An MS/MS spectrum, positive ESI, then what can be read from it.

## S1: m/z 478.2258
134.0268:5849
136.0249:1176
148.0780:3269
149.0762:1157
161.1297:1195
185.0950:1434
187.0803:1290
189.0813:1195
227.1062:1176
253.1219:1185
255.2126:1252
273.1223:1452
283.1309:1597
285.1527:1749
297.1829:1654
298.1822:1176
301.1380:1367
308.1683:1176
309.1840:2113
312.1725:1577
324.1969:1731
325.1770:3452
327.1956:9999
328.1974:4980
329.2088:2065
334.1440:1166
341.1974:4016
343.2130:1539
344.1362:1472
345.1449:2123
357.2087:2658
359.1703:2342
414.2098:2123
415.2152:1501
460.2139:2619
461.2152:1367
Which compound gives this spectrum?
Mass differences fit H2O to 460.2139, CH2O2 + H2O to 414.2098. Observed at 6.5 min.

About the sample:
Listed for the study as a whole: Homo sapiens, Rattus norvegicus
Instrument: maXis
Preparation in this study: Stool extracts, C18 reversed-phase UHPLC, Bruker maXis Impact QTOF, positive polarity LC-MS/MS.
Material: stool
Method: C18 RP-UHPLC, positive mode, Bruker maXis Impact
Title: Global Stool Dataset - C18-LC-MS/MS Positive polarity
